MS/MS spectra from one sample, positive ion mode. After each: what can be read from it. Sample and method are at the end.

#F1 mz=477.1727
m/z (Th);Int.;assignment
205.0477;100;C9H10NaO4+
206.0519;5;
315.1901;4;
477.1746;82;C22H30NaO10+ (precursor)
Interpretation: Best ion formula, uncertain: C22H30NaO10+. (p = 0.52). Elutes at 2.3 min.

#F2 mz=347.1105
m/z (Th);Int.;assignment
55.0547;2;C4H7+
73.0287;3;C3H5O2+
81.0701;4;C6H9+
93.0701;2;C7H9+
95.0856;3;C7H11+
107.0858;5;C8H11+
109.0648;2;C7H9O+
109.1012;2;C8H13+
123.1170;2;C9H15+
124.1124;4;
135.0805;2;C9H11O+
146.0816;5;
157.1008;2;C12H13+
180.1021;5;
231.1001;2;C12H16NaO3+
233.0788;23;C11H14NaO4+
249.1114;3;C14H17O4+ loss of C2H3NaO3
347.1109;100;C16H20NaO7+ (precursor)
Interpretation: Best ion formula, uncertain: C16H20NaO7+. (p = 0.59). Elutes at 4.4 min.

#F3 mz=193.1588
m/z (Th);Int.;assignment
81.0702;14;C6H9+
93.0700;20;C7H9+
95.0856;14;C7H11+ loss of C6H10O
105.0701;24;C8H9+ loss of C5H12O
107.0857;38;C8H11+ loss of C5H10O
119.0856;29;C9H11+ loss of C4H10O
123.0807;20;C8H11O+ loss of C5H10
133.0650;15;
133.1013;61;C10H13+ loss of C3H8O
135.0442;25;
135.1169;89;C10H15+ loss of C3H6O
137.0963;29;C9H13O+ loss of C4H8
147.1170;15;C11H15+ loss of C2H6O
151.1120;10;C10H15O+ loss of C3H6
161.0600;19;
175.1127;10;
175.1483;75;C13H19+ loss of H2O
193.1589;100;C13H21O+ (precursor)
Interpretation: Likely formula C13H20O ([M+H]+, ion C13H21O+). (p = 0.78). Elutes at 4.1 min.
Ranked candidates for C13H20O [M+H]+: Ionone, CC(=O)C=CC1C(C)=CCCC1(C)C 10%; 1-(3-methyl-6-prop-1-en-2-ylcyclohex-2-en-1-yl)propan-2-one, C=C(C)C1CCC(C)=CC1CC(C)=O 5%; pseudoionone, CC(=O)C=CC=C(C)CCC=C(C)C 4%; something else 81%

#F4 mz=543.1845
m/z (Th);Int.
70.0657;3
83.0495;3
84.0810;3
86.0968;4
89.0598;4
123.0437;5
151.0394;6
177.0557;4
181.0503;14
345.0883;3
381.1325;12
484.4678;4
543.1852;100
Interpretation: Losses from the precursor: C6H10O5 to 381.1325. Fragments with one fitting formula: 89.0598 C4H9O2+, 86.0968 C5H12N+, 84.0810 C5H10N+, 83.0495 C5H7O+, 70.0657 C4H8N+. Possible markers: 89.0598 (polyethylene glycol unit), 86.0968 (leucine or isoleucine immonium), 84.0810 (lysine or pipecolate immonium). Elutes at 3.4 min.

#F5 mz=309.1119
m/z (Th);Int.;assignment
99.0998;4;
125.0963;4;
137.0236;9;C7H5O3+
167.0702;3;
181.0498;6;C9H9O4+
209.1288;7;
211.0758;100;C14H11O2+ loss of C5H6O2
212.0797;7;
223.0753;6;C15H11O2+ loss of C4H6O2
225.0916;41;C15H13O2+ loss of C4H4O2
245.0967;3;
249.0913;9;C17H13O2+ loss of C2H4O2
250.1135;7;
251.1264;19;
263.1064;23;C18H15O2+ loss of CH2O2
273.0905;3;
291.0997;12;
291.1544;12;
Interpretation: Likely formula C19H16O4 ([M+H]+, ion C19H17O4+). (p = 0.82). Elutes at 2.8 min.
Ranked candidates for C19H16O4 [M+H]+: O=C1C=Cc2ccc(O)c(c2)-c2cc(ccc2O)CCC(=O)C1 (in silico) 13%; O=C1C=CC(=O)Cc2ccc(O)c(c2)-c2cc(ccc2O)CC1 (in silico) 4%; something else 83%

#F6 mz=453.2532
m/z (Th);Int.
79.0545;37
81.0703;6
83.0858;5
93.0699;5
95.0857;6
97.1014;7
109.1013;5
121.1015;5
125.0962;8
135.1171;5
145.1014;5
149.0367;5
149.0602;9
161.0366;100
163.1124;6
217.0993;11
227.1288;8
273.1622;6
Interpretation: Fragments with one fitting formula: 163.1124 C11H15O+, 145.1014 C11H13+, 135.1171 C10H15+, 125.0962 C8H13O+, 97.1014 C7H13+, 95.0857 C7H11+, 81.0703 C6H9+, 79.0545 C6H7+. Candidate ion formulas, none certain: C21H43O6P2+ (score 0.24, explains 100%). Elutes at 5.4 min.

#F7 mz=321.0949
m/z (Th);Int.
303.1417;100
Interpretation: Best ion formula, uncertain: C14H18NaO7+. Another ion of the same compound would help confirm this. Much of the strong signal is not assigned to this ion. Elutes at 1.9 min.

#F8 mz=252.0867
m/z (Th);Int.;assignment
69.0341;3;
95.0495;3;
111.0805;3;
120.0810;100;C8H10N+ phenylalanine immonium
125.0601;3;
146.0602;14;C9H8NO+
151.0389;3;
188.0709;37;C11H10NO2+ loss of CH2O2 + H2O
191.0709;4;
191.1072;3;
193.0854;7;C11H13O3+ loss of CHNO2
206.0815;95;C11H12NO3+ loss of CH2O2
233.1180;3;
234.1496;10;
235.0963;4;
Interpretation: Likely n-carboxyacetyl-d-phenylalanine, O=C(O)CC(=O)NC(Cc1ccccc1)C(=O)O (C12H13NO5, [M+H]+). Class: Carboxylic acids and derivatives. (p = 0.73). Elutes at 2.6 min.
Ranked candidates for C12H13NO5 [M+H]+: n-carboxyacetyl-d-phenylalanine, O=C(O)CC(=O)NC(Cc1ccccc1)C(=O)O 73%; something else 27%

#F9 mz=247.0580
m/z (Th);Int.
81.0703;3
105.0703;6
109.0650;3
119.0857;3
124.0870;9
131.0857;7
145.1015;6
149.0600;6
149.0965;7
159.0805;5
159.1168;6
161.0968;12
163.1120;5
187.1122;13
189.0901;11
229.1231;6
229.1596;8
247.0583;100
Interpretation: Fragments with one fitting formula: 124.0870 C6H10N3+, 119.0857 C9H11+, 109.0650 C7H9O+, 105.0703 C8H9+, 81.0703 C6H9+. Elutes at 3.6 min.

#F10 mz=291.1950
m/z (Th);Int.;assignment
71.0859;10;C5H11+
81.0701;15;C6H9+
91.0545;10;C7H7+
93.0700;15;C7H9+
95.0857;13;C7H11+
99.0804;11;C6H11O+
105.0701;10;C8H9+
107.0857;12;C8H11+
109.0654;13;C7H9O+
119.0857;10;C9H11+
123.0808;10;C8H11O+
135.0805;10;C9H11O+
145.1020;14;C11H13+
149.0965;12;C10H13O+
163.1122;18;C11H15O+
272.2001;16;
273.1852;25;C18H25O2+ loss of H2O
291.1957;100;C18H27O3+ (precursor)
Interpretation: Likely formula C18H26O3 ([M+H]+, ion C18H27O3+). (p = 0.71). Elutes at 4.2 min.

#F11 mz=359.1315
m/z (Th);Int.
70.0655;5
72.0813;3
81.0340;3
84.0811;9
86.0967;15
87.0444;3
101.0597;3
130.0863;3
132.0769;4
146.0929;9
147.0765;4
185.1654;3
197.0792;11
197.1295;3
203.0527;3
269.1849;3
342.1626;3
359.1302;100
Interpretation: Losses from the precursor: C6H10O5 to 197.0792. Fragments with one fitting formula: 147.0765 C5H11N2O3+, 87.0444 C4H7O2+, 86.0967 C5H12N+, 84.0811 C5H10N+, 81.0340 C5H5O+, 72.0813 C4H10N+, 70.0655 C4H8N+. Possible markers: 86.0967 (leucine or isoleucine immonium), 84.0811 (lysine or pipecolate immonium), 70.0655 (proline immonium). Elutes at 0.5 min.

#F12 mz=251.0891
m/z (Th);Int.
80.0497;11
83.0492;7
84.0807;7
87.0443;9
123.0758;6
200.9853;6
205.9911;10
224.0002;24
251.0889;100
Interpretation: Fragments with one fitting formula: 87.0443 C4H7O2+, 84.0807 C5H10N+, 83.0492 C5H7O+, 80.0497 C5H6N+. Possible markers: 84.0807 (lysine or pipecolate immonium). Elutes at 0.7 min.

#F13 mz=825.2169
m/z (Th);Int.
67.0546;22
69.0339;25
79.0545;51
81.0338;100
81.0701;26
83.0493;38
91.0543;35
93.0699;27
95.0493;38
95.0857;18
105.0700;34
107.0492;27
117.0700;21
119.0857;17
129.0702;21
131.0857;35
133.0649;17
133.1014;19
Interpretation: Fragments with one fitting formula: 133.1014 C10H13+, 131.0857 C10H11+, 129.0702 C10H9+, 119.0857 C9H11+, 117.0700 C9H9+, 107.0492 C7H7O+, 105.0700 C8H9+, 95.0857 C7H11+, 95.0493 C6H7O+, 93.0699 C7H9+, 91.0543 C7H7+, 83.0493 C5H7O+, 81.0701 C6H9+, 81.0338 C5H5O+, 79.0545 C6H7+, 69.0339 C4H5O+, 67.0546 C5H7+. Possible markers: 91.0543 (benzyl or tropylium). Elutes at 4.4 min.

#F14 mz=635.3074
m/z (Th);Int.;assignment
55.0548;8;C4H7+
79.0545;16;C6H7+
81.0337;23;C5H5O+
81.0702;8;C6H9+
83.0495;18;C5H7O+
83.0857;4;C6H11+
87.0441;17;C4H7O2+
89.0598;100;
91.0545;8;C7H7+
93.0700;8;C7H9+
95.0491;8;C6H7O+
105.0699;9;C8H9+
131.0859;7;C10H11+
133.0861;42;
177.1124;10;
343.1292;37;C18H19N2O5+
510.2245;48;C27H32N3O7+
635.3077;11;C34H43N4O8+ (precursor)
Interpretation: Best ion formula, uncertain: C34H43N4O8+. (p = 0.65). Elutes at 3.8 min.

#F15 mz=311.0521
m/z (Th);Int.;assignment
123.0442;55;C7H7O2+
139.0393;100;C7H7O3+
173.0211;46;C8H6NaO3+
197.0126;27;
226.0372;7;
293.1376;12;
311.0511;13;C15H12NaO6+ (precursor)
Interpretation: Likely formula C15H12O6 ([M+Na]+, ion C15H12NaO6+). Another ion of the same compound would help confirm this. (p = 0.85). Elutes at 1.7 min.

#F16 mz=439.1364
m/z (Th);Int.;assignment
67.0546;15;C5H7+
69.0703;8;C5H9+
81.0702;21;C6H9+
83.0858;11;C6H11+
93.0700;11;C7H9+
95.0855;8;C7H11+
97.1016;13;C7H13+
105.0338;27;C7H5O+
107.0858;12;C8H11+
109.1013;9;C8H13+
121.1015;8;C9H13+
125.0961;23;C8H13O+
163.0757;49;C10H11O2+
189.1127;11;C9H17O4+
227.1283;8;C12H19O4+
233.0786;30;C11H14NaO4+
381.0963;13;
439.1376;100;C22H24NaO8+ (precursor)
Interpretation: Likely formula C22H24O8 ([M+Na]+, ion C22H24NaO8+). (p = 0.84). Elutes at 5.1 min.

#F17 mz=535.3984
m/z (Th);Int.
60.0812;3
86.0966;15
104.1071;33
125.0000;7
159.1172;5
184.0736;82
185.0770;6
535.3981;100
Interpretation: Fragments with one fitting formula: 159.1172 C12H15+, 104.1071 C5H14NO+, 86.0966 C5H12N+. Possible markers: 104.1071 (choline). Elutes at 5.1 min.

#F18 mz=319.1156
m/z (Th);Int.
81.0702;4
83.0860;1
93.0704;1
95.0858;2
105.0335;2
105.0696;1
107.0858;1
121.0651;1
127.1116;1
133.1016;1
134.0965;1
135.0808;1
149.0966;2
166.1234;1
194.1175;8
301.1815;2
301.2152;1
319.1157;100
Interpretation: Fragments with one fitting formula: 166.1234 C10H16NO+, 149.0966 C10H13O+, 135.0808 C9H11O+, 134.0965 C9H12N+, 133.1016 C10H13+, 121.0651 C8H9O+, 107.0858 C8H11+, 105.0696 C8H9+, 95.0858 C7H11+, 93.0704 C7H9+, 83.0860 C6H11+, 81.0702 C6H9+. Elutes at 4.3 min.

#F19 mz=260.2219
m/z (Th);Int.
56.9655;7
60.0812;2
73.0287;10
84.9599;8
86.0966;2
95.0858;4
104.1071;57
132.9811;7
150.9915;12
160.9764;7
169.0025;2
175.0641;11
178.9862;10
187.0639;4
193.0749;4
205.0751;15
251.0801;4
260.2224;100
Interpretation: Best ion formula, uncertain: C14H30NO3+. Elutes at 2.7 min.

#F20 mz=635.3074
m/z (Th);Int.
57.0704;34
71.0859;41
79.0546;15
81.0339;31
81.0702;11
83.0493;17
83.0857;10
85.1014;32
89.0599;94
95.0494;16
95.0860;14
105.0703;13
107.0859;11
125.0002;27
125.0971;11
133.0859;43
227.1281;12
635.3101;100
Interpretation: Candidate ion formulas, none certain: C33H47O12+ (score 0.61, explains 91%). If right, neutral C33H46O12, [M+H]+. Assuming C33H47O12+: fragment formulas: 227.1281 C12H19O4+, 133.0859 C6H13O3+, 125.0971 C8H13O+, 107.0859 C8H11+, 105.0703 C8H9+, 95.0860 C7H11+, 95.0494 C6H7O+, 89.0599 C4H9O2+, 85.1014 C6H13+, 83.0857 C6H11+, 83.0493 C5H7O+, 81.0702 C6H9+, 81.0339 C5H5O+, 79.0546 C6H7+, 71.0859 C5H11+, 57.0704 C4H9+. Elutes at 5.1 min.

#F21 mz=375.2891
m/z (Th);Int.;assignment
55.0547;30;C4H7+
57.0704;37;C4H9+
69.0702;83;C5H9+
81.0702;22;C6H9+
83.0859;40;C6H11+
89.0599;100;
93.0700;21;C7H9+
95.0857;20;C7H11+
97.1013;36;C7H13+
105.0338;69;C7H5O+
107.0856;21;C8H11+
127.1117;19;C8H15O+
133.0865;42;
147.1171;39;C11H15+
149.0602;97;C9H9O2+
183.0995;20;
339.2697;22;C24H35O+ loss of 2 H2O
353.2014;19;
Interpretation: Likely formula C24H38O3 ([M+H]+, ion C24H39O3+). (p = 0.89). Elutes at 5.4 min.

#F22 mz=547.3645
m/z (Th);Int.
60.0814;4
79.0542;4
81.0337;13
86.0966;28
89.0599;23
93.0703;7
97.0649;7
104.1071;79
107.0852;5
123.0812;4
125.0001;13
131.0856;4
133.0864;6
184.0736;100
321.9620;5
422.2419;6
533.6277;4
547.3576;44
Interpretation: Fragments with one fitting formula: 133.0864 C6H13O3+, 107.0852 C8H11+, 104.1071 C5H14NO+, 97.0649 C6H9O+, 93.0703 C7H9+, 89.0599 C4H9O2+, 86.0966 C5H12N+, 81.0337 C5H5O+. Possible markers: 104.1071 (choline), 89.0599 (polyethylene glycol unit). Elutes at 4.5 min.

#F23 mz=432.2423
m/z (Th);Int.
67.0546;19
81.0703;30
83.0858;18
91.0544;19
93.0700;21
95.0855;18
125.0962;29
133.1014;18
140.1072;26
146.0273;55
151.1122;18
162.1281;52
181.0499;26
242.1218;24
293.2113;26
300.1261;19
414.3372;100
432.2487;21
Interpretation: Fragments with one fitting formula: 162.1281 C11H16N+, 151.1122 C10H15O+, 140.1072 C8H14NO+, 133.1014 C10H13+, 125.0962 C8H13O+, 95.0855 C7H11+, 93.0700 C7H9+, 91.0544 C7H7+, 83.0858 C6H11+, 81.0703 C6H9+, 67.0546 C5H7+. Possible markers: 91.0544 (benzyl or tropylium). Elutes at 4.2 min.

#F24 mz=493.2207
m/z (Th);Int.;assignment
60.0449;9;
83.0496;8;C5H7O+
91.0544;10;C7H7+
93.0700;9;C7H9+
95.0490;19;C6H7O+
105.0701;9;C8H9+
117.0698;21;C9H9+
131.0853;17;C10H11+
133.1013;15;C10H13+
137.0599;100;C8H9O2+
149.0602;6;C9H9O2+
151.0756;43;C9H11O2+
163.0756;25;C10H11O2+
175.1119;33;C12H15O+
227.1077;9;C15H15O2+
235.1330;21;C14H19O3+
255.1018;5;C16H15O3+
287.1290;14;C17H19O4+
Interpretation: Best ion formula, uncertain: C29H33O7+. This scan alone may not settle the call. (p = 0.77). Elutes at 4.5 min.

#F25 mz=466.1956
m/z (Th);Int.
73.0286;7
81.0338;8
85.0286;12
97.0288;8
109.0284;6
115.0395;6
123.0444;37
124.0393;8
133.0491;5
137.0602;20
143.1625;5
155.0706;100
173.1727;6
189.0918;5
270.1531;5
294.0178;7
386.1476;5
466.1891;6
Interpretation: Fragments with one fitting formula: 155.0706 C8H11O3+, 123.0444 C7H7O2+, 115.0395 C5H7O3+, 97.0288 C5H5O2+, 85.0286 C4H5O2+, 81.0338 C5H5O+, 73.0286 C3H5O2+. Elutes at 2.2 min.

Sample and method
Species: Homo sapiens
Instrument: Q Exactive
Extract: 90% ethanol
Method: C18 RP-UHPLC Q Exactive positive
Material: feces
Swab type: S2
Data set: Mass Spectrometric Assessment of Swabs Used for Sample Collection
Tags: Swab, metabolomics, GNPS, feces
MassIVE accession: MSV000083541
